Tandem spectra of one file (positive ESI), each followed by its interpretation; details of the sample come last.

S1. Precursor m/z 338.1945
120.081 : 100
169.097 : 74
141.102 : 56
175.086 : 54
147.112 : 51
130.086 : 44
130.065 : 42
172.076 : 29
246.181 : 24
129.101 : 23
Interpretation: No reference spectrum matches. No confident formula. Low-mass fragments fit 147.112 C6H15N2O2+, 141.102 C7H13N2O+, 130.086 C6H12NO2+, 130.065 C9H8N+, 120.081 C8H10N+. Possible markers: 130.065 (indole methylene), 120.081 (phenylalanine immonium). Retention time: 3.3 min.

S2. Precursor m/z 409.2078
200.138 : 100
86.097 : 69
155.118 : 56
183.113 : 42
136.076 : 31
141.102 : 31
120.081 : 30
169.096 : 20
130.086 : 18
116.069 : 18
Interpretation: Composition C19H29N4O6+; not identified further. Confidence 0.99. Retention time: 3.3 min.
Fragment ions: 86.097 C5H12N+; 120.081 C8H10N+; 130.086 C6H12NO2+; 136.076 C8H10NO+; 141.102 C7H13N2O+; 155.118 C8H15N2O+; 183.113 C9H15N2O2+

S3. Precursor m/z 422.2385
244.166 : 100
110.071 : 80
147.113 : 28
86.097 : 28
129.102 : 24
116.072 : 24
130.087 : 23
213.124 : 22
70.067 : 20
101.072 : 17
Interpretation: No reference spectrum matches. No confident formula. Low-mass fragments fit 147.113 C6H15N2O2+, 130.087 C6H12NO2+, 129.102 C6H13N2O+, 110.071 C5H8N3+, 86.097 C5H12N+. Possible markers: 110.071 (histidine immonium), 86.097 (leucine or isoleucine immonium). Retention time: 3.4 min.

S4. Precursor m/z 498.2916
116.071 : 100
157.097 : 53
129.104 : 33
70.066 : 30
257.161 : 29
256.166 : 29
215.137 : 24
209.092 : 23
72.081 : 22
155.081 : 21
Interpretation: Likely formula C23H39N5O7 ([M+H]+, ion C23H40N5O7+). Likely class: Carboxylic acids and derivatives. This scan alone may not settle the call. Confidence 0.71. Retention time: 3.4 min.
Fragment ions: 70.066 C4H8N+; 72.081 C4H10N+; 116.071 C5H10NO2+; 155.081 C5H9N5O+•; 157.097 C7H13N2O2+; 209.092 C10H13N2O3+; 256.166 C12H22N3O3+; 257.161 C11H21N4O3+

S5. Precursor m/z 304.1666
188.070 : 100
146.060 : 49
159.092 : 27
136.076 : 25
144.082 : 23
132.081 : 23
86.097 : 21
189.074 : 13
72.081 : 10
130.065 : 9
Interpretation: [M+H]+ of C16H21N3O3; a weak lead is Val-trp, CC(C)C(N)C(=O)NC(Cc1c[nH]c2ccccc12)C(=O)O or something close to it. Confidence 0.60. Retention time: 3.4 min.
Fragment ions: 72.081 C4H10N+; 86.097 C5H12N+; 130.065 C9H8N+; 132.081 C9H10N+; 136.076 C8H10NO+; 144.082 C10H10N+; 146.060 C9H8NO+; 159.092 C10H11N2+; 188.070 C11H10NO2+
Candidates for C16H21N3O3 [M+H]+, with the chance of each: Val-trp, CC(C)C(N)C(=O)NC(Cc1c[nH]c2ccccc12)C(=O)O: 0.60; 2-(2-aminopentanoylamino)-3-(1H-indol-3-yl)propanoic acid, CCCC(N)C(=O)NC(Cc1c[nH]c2ccccc12)C(=O)O: 0.07; tryptophylvaline, CC(C)C(NC(=O)C(N)Cc1c[nH]c2ccccc12)C(=O)O: 0.04; none of these: 0.29

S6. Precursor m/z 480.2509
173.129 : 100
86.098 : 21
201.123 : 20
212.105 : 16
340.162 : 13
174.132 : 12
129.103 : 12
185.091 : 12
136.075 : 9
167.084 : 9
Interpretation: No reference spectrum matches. No confident formula. Low-mass fragments fit 173.129 C8H17N2O2+, 129.103 C6H13N2O+. Retention time: 3.4 min.

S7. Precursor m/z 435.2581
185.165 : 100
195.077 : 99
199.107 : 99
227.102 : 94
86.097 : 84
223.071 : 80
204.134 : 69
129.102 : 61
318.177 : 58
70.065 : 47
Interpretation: Likely formula C20H36N4O5 ([M+Na]+, ion C20H36N4NaO5+). Another ion of the same compound would help confirm this. Confidence 0.78. Retention time: 3.4 min.
Fragment ions: 70.065 C4H8N+; 86.097 C5H12N+; 129.102 C6H13N2O+; 185.165 C10H21N2O+; 195.077 C9H11N2O3+; 199.107 C9H15N2O3+; 204.134 C8H18N3O3+; 223.071 C10H11N2O4+; 227.102 C10H15N2O4+

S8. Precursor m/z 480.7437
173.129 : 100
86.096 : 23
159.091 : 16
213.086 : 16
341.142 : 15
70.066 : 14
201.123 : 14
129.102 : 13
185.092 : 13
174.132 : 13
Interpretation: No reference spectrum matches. No confident formula. Low-mass fragments fit 173.129 C8H17N2O2+, 86.096 C5H12N+. Possible markers: 86.096 (leucine or isoleucine immonium). Retention time: 3.5 min.

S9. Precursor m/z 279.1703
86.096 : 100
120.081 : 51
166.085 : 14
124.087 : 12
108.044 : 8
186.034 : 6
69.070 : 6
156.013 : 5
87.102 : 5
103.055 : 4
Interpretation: [M+H]+ of C15H22N2O3; a weak lead is H-Leu-Phe-OH, CC(C)CC(N)C(=O)NC(Cc1ccccc1)C(=O)O or something close to it. Likely class: Carboxylic acids and derivatives. Confidence 0.60. Retention time: 3.5 min.
Fragment ions: 69.070 C5H9+; 86.096 C5H12N+; 108.044 C6H6NO+; 120.081 C8H10N+
Candidates for C15H22N2O3 [M+H]+, with the chance of each: H-Leu-Phe-OH, CC(C)CC(N)C(=O)NC(Cc1ccccc1)C(=O)O: 0.10; H-Phe-Leu-OH, CC(C)CC(NC(=O)C(N)Cc1ccccc1)C(=O)O: 0.06; H-Ile-Phe, CCC(C)C(N)C(=O)NC(Cc1ccccc1)C(=O)O: 0.05; none of these: 0.79

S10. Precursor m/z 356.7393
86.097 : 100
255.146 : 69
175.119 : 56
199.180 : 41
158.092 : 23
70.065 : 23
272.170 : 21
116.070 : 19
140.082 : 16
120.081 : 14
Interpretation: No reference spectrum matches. No confident formula. Low-mass fragments fit 140.082 C6H10N3O+, 120.081 C8H10N+, 86.097 C5H12N+, 70.065 C4H8N+. Possible markers: 86.097 (leucine or isoleucine immonium), 70.065 (proline immonium). Retention time: 3.5 min.

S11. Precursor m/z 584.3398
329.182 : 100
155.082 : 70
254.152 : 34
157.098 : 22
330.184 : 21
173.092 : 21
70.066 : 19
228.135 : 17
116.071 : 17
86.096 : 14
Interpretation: Likely formula C26H45N7O8 ([M+H]+, ion C26H46N7O8+). Confidence 0.86. Retention time: 3.6 min.
Fragment ions: 70.066 C4H8N+; 86.096 C5H12N+; 116.071 C5H10NO2+; 155.082 C7H11N2O2+; 173.092 C7H13N2O3+; 228.135 C10H18N3O3+; 329.182 C14H25N4O5+
Candidates for C26H45N7O8 [M+H]+, with the chance of each: CC(C)C(NC(=O)CNC(=O)C1CCCN1C(=O)C(NC(=O)C(NC(=O)CN)C(C)C)C(C)C)C(=O)NCC(=O)O (in silico): 0.15; none of these: 0.85

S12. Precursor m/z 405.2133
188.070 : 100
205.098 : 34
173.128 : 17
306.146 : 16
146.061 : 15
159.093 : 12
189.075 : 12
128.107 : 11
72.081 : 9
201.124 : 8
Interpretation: Likely CC(C)C(N)C(=O)NC(C(=O)NC(Cc1c[nH]c2ccccc12)C(=O)O)C(C)O or a close isomer (C20H28N4O5, [M+H]+). Confidence 0.73. Retention time: 3.6 min.
Fragment ions: 72.081 C4H10N+; 128.107 C7H14NO+; 146.061 C9H8NO+; 159.093 C10H11N2+; 173.128 C8H17N2O2+; 188.070 C11H10NO2+; 201.124 C9H17N2O3+; 205.098 C11H13N2O2+
Candidates for C20H28N4O5 [M+H]+, with the chance of each: CC(C)C(N)C(=O)NC(C(=O)NC(Cc1c[nH]c2ccccc12)C(=O)O)C(C)O: 0.73; none of these: 0.27

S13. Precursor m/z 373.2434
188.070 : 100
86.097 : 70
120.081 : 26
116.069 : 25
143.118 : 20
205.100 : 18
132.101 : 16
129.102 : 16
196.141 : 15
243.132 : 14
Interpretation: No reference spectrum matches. No confident formula. Low-mass fragments fit 143.118 C7H15N2O+, 129.102 C6H13N2O+, 120.081 C8H10N+, 86.097 C5H12N+. Possible markers: 120.081 (phenylalanine immonium), 86.097 (leucine or isoleucine immonium). Retention time: 3.6 min.

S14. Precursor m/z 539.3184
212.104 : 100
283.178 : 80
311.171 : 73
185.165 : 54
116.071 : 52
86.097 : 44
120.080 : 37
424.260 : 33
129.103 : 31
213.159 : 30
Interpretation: Best ion formula, uncertain: C25H43N6O7+. Confidence 0.51. Retention time: 3.7 min.
Fragment ions: 86.097 C5H12N+; 116.071 C5H10NO2+; 120.080 C8H10N+; 185.165 C10H21N2O+; 212.104 C9H14N3O3+; 213.159 C11H21N2O2+; 283.178 C15H25NO4+•; 311.171 C14H23N4O4+; 424.260 C23H32N6O2+•

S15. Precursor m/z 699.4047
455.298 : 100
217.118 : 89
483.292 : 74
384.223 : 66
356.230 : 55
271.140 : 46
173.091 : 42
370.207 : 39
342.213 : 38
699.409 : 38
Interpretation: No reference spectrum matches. No confident formula. Retention time: 3.7 min.

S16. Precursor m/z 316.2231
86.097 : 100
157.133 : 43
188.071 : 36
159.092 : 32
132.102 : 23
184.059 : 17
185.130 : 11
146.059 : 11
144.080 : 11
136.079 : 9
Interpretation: Likely formula C15H29N3O4 ([M+H]+, ion C15H30N3O4+). This scan alone may not settle the call. Confidence 0.93. Retention time: 3.7 min.
Fragment ions: 86.097 C5H12N+; 132.102 C6H14NO2+; 144.080 C10H10N+; 159.092 C10H11N2+
Candidates for C15H29N3O4 [M+H]+, with the chance of each: Leu-Ala-Leu, CC(C)CC(N)C(=O)NC(C)C(=O)NC(CC(C)C)C(=O)O: 0.12; none of these: 0.88

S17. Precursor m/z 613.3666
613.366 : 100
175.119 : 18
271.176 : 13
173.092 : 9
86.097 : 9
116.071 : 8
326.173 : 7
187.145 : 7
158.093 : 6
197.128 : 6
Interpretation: Likely formula C27H48N8O8 ([M+H]+, ion C27H49N8O8+). Likely class: Polypeptides. Confidence 0.86. Retention time: 3.7 min.
Fragment ions: 86.097 C5H12N+; 116.071 C5H10NO2+; 158.093 C6H12N3O2+; 173.092 C7H13N2O3+; 175.119 C6H15N4O2+; 187.145 C9H19N2O2+; 197.128 C10H17N2O2+; 271.176 C12H23N4O3+; 326.173 C16H20N7O+; 613.366 precursor

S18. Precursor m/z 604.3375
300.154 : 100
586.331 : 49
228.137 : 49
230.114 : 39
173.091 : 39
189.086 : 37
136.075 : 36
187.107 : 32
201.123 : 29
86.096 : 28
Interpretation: Best ion formula, uncertain: C29H44N7O7+. What was isolated is the M+2 isotope of that ion. Confidence 0.52. Retention time: 3.8 min.

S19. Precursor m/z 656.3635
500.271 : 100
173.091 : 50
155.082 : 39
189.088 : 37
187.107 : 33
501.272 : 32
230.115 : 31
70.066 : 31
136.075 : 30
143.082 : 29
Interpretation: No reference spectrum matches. No confident formula. Low-mass fragments fit 143.082 C6H11N2O2+, 136.075 C8H10NO+. Possible markers: 136.075 (tyrosine immonium). Retention time: 3.8 min.

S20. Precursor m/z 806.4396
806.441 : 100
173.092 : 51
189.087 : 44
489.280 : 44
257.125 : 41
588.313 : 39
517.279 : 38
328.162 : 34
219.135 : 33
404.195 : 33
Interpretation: Best ion formula, uncertain: C37H60N9O11+. This scan alone may not settle the call. Confidence 0.69. Retention time: 3.8 min.
Fragment ions: 173.092 C7H13N2O3+; 189.087 C7H13N2O4+; 257.125 C10H17N4O4+; 404.195 C20H22N9O+; 517.279 C29H41O8+; 806.441 precursor

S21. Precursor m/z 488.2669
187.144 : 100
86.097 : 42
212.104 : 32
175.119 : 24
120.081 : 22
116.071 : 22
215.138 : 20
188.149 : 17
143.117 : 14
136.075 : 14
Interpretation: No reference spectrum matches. No confident formula. Low-mass fragments fit 120.081 C8H10N+, 116.071 C5H10NO2+. Possible markers: 120.081 (phenylalanine immonium). Retention time: 3.8 min.

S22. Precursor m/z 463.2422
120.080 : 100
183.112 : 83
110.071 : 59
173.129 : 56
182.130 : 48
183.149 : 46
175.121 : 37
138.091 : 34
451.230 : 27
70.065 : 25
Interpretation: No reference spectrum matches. No confident formula. Low-mass fragments fit 173.129 C8H17N2O2+, 120.080 C8H10N+, 110.071 C5H8N3+, 70.065 C4H8N+. Possible markers: 120.080 (phenylalanine immonium), 110.071 (histidine immonium), 70.065 (proline immonium). Retention time: 3.8 min.

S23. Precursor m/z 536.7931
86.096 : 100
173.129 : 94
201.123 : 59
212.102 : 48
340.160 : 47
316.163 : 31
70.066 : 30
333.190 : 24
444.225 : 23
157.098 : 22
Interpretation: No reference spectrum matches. No confident formula. Low-mass fragments fit 157.098 C7H13N2O2+, 86.096 C5H12N+. Possible markers: 86.096 (leucine or isoleucine immonium). Retention time: 3.8 min.

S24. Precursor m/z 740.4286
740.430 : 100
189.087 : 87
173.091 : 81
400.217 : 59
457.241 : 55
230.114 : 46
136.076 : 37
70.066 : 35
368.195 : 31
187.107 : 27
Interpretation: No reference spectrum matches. No confident formula. Low-mass fragments fit 136.076 C8H10NO+, 70.066 C4H8N+. Possible markers: 136.076 (tyrosine immonium), 70.066 (proline immonium). Retention time: 3.8 min.

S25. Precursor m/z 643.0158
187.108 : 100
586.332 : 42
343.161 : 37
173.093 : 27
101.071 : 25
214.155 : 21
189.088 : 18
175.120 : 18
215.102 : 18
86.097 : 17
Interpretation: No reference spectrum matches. No confident formula. Low-mass fragments fit 173.093 C7H13N2O3+, 101.071 C4H9N2O+, 86.097 C5H12N+. Possible markers: 86.097 (leucine or isoleucine immonium). Retention time: 3.8 min.

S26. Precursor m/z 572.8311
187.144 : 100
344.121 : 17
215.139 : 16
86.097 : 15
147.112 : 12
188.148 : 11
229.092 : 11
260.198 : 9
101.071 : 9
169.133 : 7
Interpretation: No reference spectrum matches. No confident formula. Low-mass fragments fit 169.133 C9H17N2O+, 147.112 C6H15N2O2+, 101.071 C4H9N2O+, 86.097 C5H12N+. Retention time: 3.9 min.

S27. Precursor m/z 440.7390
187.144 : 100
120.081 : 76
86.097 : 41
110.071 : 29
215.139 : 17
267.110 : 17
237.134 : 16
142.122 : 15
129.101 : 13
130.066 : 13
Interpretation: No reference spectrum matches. No confident formula. Low-mass fragments fit 142.122 C8H16NO+, 130.066 C9H8N+, 120.081 C8H10N+. Possible markers: 120.081 (phenylalanine immonium). Retention time: 3.9 min.

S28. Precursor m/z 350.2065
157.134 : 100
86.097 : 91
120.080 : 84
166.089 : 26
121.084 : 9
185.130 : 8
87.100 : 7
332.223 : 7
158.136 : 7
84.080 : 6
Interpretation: Likely Ile-Ala-Phe, CCC(C)C(N)C(=O)NC(C)C(=O)NC(Cc1ccccc1)C(=O)O or a close isomer (C18H27N3O4, [M+H]+). Likely class: Polypeptides. Confidence 0.70. Retention time: 3.9 min.
Fragment ions: 84.080 C5H10N+; 86.097 C5H12N+; 120.080 C8H10N+; 157.134 C8H17N2O+
Candidates for C18H27N3O4 [M+H]+, with the chance of each: Ile-Ala-Phe, CCC(C)C(N)C(=O)NC(C)C(=O)NC(Cc1ccccc1)C(=O)O: 0.70; Leu-Ala-Phe, CC(C)CC(N)C(=O)NC(C)C(=O)NC(Cc1ccccc1)C(=O)O: 0.06; none of these: 0.24

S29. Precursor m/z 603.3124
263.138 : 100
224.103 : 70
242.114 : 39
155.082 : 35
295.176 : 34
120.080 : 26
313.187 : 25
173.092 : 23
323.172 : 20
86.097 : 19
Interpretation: Likely formula C29H42N6O8 ([M+H]+, ion C29H43N6O8+). Confidence 0.87. Retention time: 3.9 min.
Fragment ions: 86.097 C5H12N+; 120.080 C8H10N+; 155.082 C7H11N2O2+; 173.092 C7H13N2O3+; 224.103 C10H14N3O3+; 242.114 C10H16N3O4+; 263.138 C12H17N5O2+•; 313.187 C14H25N4O4+; 323.172 C15H23N4O4+
Candidates for C29H42N6O8 [M+H]+, with the chance of each: CC(C)C(NC(=O)C(CO)NC(=O)C1CCCN1C(=O)CN)C(=O)N1CCCC1C(=O)NC(Cc1ccccc1)C(=O)O (in silico): 0.14; none of these: 0.86

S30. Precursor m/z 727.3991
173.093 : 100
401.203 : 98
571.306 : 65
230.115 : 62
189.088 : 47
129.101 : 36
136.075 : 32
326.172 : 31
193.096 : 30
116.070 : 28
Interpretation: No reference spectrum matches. No confident formula. Low-mass fragments fit 173.093 C7H13N2O3+. Retention time: 3.9 min.

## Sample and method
Source: Acinonyx jubatus
Acquired on: maXis
Health: healthy
Treatment: diet change to new meat diet
Time: DAY 4
Material: feces
Method: C18 positive ESI maXis
Data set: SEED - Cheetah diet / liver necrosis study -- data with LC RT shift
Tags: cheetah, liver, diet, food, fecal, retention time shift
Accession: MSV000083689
